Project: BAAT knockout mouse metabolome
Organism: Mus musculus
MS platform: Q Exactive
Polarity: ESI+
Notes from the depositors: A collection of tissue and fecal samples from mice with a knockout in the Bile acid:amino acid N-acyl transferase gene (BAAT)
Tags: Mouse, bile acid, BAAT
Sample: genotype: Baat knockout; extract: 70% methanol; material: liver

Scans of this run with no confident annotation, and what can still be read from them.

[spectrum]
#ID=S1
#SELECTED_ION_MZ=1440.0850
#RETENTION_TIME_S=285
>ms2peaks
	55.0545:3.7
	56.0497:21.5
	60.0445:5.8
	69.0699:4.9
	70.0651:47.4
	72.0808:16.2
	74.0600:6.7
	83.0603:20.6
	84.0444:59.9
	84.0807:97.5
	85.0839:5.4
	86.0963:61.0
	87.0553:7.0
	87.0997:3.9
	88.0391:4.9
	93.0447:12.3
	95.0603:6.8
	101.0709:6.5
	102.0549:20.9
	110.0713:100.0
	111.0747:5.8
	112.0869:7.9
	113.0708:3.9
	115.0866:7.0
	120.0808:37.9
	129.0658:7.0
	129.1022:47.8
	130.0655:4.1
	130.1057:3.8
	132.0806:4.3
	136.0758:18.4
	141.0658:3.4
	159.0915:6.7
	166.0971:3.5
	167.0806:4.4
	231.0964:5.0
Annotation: Low-mass fragments fit 159.0915 C10H11N2+, 136.0758 C8H10NO+, 129.0658 C5H9N2O2+, 115.0866 C5H11N2O+, 112.0869 C5H10N3+, 110.0713 C5H8N3+, 102.0549 C4H8NO2+, 101.0709 C4H9N2O+, 95.0603 C5H7N2+, 93.0447 C5H5N2+, 87.0553 C3H7N2O+, 86.0963 C5H12N+, 84.0807 C5H10N+, 84.0444 C4H6NO+, 83.0603 C4H7N2+, 74.0600 C3H8NO+, 72.0808 C4H10N+, 70.0651 C4H8N+, 60.0445 C2H6NO+, 56.0497 C3H6N+. Commonly read as 136.0758 (tyrosine immonium), 110.0713 (histidine immonium), 86.0963 (leucine or isoleucine immonium), though other structures fit. No formula scored well. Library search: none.

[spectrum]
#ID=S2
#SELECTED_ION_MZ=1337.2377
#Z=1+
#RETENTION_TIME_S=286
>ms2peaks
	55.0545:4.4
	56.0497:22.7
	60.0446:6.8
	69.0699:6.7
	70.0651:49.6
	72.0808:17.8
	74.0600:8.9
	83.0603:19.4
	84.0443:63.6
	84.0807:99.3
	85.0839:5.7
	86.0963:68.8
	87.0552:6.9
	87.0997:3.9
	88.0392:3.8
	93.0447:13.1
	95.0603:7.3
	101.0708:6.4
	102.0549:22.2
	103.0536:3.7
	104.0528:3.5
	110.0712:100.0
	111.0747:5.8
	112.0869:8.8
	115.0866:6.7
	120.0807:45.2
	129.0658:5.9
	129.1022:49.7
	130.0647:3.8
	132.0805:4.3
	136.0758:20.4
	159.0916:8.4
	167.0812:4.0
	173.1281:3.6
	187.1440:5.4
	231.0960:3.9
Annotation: Low-mass fragments fit 159.0916 C10H11N2+, 136.0758 C8H10NO+, 129.0658 C5H9N2O2+, 115.0866 C5H11N2O+, 112.0869 C5H10N3+, 110.0712 C5H8N3+, 102.0549 C4H8NO2+, 101.0708 C4H9N2O+, 95.0603 C5H7N2+, 93.0447 C5H5N2+, 87.0552 C3H7N2O+, 86.0963 C5H12N+, 84.0807 C5H10N+, 84.0443 C4H6NO+, 83.0603 C4H7N2+, 74.0600 C3H8NO+, 72.0808 C4H10N+, 70.0651 C4H8N+, 69.0699 C5H9+, 60.0446 C2H6NO+, 56.0497 C3H6N+. Commonly read as 136.0758 (tyrosine immonium), 110.0712 (histidine immonium), 86.0963 (leucine or isoleucine immonium), though other structures fit. No formula scored well. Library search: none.

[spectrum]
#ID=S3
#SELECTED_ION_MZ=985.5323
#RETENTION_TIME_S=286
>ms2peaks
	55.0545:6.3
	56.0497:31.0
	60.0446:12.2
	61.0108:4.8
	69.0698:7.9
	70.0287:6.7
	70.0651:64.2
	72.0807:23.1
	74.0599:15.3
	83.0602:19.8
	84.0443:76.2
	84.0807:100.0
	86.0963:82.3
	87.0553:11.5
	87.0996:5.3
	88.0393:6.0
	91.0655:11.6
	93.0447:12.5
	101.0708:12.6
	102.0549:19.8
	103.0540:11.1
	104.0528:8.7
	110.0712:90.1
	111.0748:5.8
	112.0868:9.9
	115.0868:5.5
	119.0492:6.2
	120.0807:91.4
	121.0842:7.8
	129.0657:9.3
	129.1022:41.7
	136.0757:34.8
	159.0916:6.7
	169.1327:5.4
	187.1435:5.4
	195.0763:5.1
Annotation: Low-mass fragments fit 159.0916 C10H11N2+, 136.0757 C8H10NO+, 129.0657 C5H9N2O2+, 115.0868 C5H11N2O+, 112.0868 C5H10N3+, 110.0712 C5H8N3+, 103.0540 C8H7+, 102.0549 C4H8NO2+, 101.0708 C4H9N2O+, 93.0447 C5H5N2+, 88.0393 C3H6NO2+, 87.0553 C3H7N2O+, 86.0963 C5H12N+, 84.0807 C5H10N+, 84.0443 C4H6NO+, 83.0602 C4H7N2+, 74.0599 C3H8NO+, 72.0807 C4H10N+, 70.0651 C4H8N+, 70.0287 C3H4NO+, 69.0698 C5H9+, 60.0446 C2H6NO+, 56.0497 C3H6N+, 55.0545 C4H7+. Commonly read as 136.0757 (tyrosine immonium), 110.0712 (histidine immonium), 86.0963 (leucine or isoleucine immonium), though other structures fit. No formula scored well. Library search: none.
